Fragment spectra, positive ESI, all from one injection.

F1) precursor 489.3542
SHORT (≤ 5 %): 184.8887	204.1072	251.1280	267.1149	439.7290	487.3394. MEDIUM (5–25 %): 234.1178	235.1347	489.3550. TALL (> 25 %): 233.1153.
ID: Ion C28H50NaO5+, likely [M+Na]+ of C28H50O5; structure open. (p = 0.85). It comes off at 8.3 min.
Assigned peaks: m/z 233.1153 C12H18NaO3+; m/z 251.1280 C14H19O4+; m/z 489.3550 precursor

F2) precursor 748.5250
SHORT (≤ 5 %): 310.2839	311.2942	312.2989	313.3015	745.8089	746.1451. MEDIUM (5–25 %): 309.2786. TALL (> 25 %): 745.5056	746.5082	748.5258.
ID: Tentative composition C38H76NaO12+. What was isolated is the M+1 isotope of that ion. It comes off at 8.0 min.

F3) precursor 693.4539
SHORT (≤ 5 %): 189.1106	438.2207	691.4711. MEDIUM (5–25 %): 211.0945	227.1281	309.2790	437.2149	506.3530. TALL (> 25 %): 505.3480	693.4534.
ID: Tentative composition C37H66NaO10+. It comes off at 8.2 min.
Assigned peaks: m/z 211.0945 C9H16NaO4+; m/z 227.1281 C12H19O4+; m/z 309.2790 C20H37O2+; m/z 437.2149 C21H34NaO8+; m/z 505.3480 C28H50NaO6+; m/z 693.4534 precursor

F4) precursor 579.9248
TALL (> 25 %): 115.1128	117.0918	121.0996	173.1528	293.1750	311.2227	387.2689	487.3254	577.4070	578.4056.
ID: Low-mass fragments fit 117.0918 C6H13O2+, 115.1128 C7H15O+. It comes off at 8.4 min.

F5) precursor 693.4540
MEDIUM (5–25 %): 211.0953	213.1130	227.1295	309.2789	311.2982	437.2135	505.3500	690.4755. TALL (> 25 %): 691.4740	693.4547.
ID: Tentative composition C37H66NaO10+. Likely class: Glycerolipids. This scan alone may not settle the call. (p = 0.89). It comes off at 8.2 min.
Assigned peaks: m/z 213.1130 C11H17O4+; m/z 309.2789 C20H37O2+; m/z 437.2135 C21H34NaO8+; m/z 693.4547 precursor

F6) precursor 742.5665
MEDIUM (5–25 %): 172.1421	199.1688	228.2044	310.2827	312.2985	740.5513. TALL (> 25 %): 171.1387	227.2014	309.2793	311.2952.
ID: Tentative composition C38H80NO12+. (p = 0.68). It comes off at 8.0 min.
Assigned peaks: m/z 171.1387 C10H19O2+; m/z 199.1688 C12H23O2+; m/z 227.2014 C14H27O2+; m/z 309.2793 C20H37O2+; m/z 311.2952 C20H39O2+
Chance of each structure for C38H76O12 [M+NH4]+: CCCCCCCCCCCCCCCCCC(=O)OCCOCCOCCOCCOCCOCCOCCOCCOCCOCCO 50%; other 50%

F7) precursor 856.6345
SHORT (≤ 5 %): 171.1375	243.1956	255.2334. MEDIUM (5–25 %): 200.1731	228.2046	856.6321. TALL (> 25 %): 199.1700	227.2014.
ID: [M+NH4]+ of C44H86O14; probably CCCCCCCCCCCC(=O)OCCOCCOCCOCCOCCOCCOCCOCCOCCOCCOCCOC(=O)CCCCCCCCC or a near isomer. (p = 0.77). It comes off at 8.3 min.
Assigned peaks: m/z 199.1700 C12H23O2+; m/z 227.2014 C14H27O2+; m/z 856.6321 precursor
Chance of each structure for C44H86O14 [M+NH4]+: CCCCCCCCCCCC(=O)OCCOCCOCCOCCOCCOCCOCCOCCOCCOCCOCCOC(=O)CCCCCCCCC 77%; other 23%

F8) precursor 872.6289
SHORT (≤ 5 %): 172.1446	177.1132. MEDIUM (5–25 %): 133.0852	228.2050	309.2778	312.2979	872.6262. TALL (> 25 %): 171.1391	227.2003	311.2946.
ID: Tentatively CCCCCCCCCCCC(=O)OCCOCCOCCOCCOCCOCCOCCOCCOCCOCCOCCOCCOC(=O)CCCCCCC or a related isomer (C44H86O15, [M+NH4]+). (p = 0.53). It comes off at 7.9 min.
Assigned peaks: m/z 133.0852 C6H13O3+; m/z 171.1391 C10H19O2+; m/z 177.1132 C8H17O4+; m/z 227.2003 C14H27O2+; m/z 309.2778 C20H37O2+; m/z 311.2946 C20H39O2+; m/z 872.6262 precursor
Chance of each structure for C44H86O15 [M+NH4]+: CCCCCCCCCCCC(=O)OCCOCCOCCOCCOCCOCCOCCOCCOCCOCCOCCOCCOC(=O)CCCCCCC 53%; CCCCCCCCCCCC(=O)OCCOCCOCCOCCOCCOCCOCCOCCOCCOCCOCCOCCOC(=O)C(CC)CCCC 8%; other 39%

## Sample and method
Organism or sample type: Homo sapiens
Acquired on: maXis
Run details: extract: methanol 100%; side: Left; time: clinic visit; treatment: immunosuppressant therapy after organ transplant; material: face skin swab; clinical group: transplant recipients, chronic illness; method: reverse phase C18, ESI positive, maXis Impact HD
Study: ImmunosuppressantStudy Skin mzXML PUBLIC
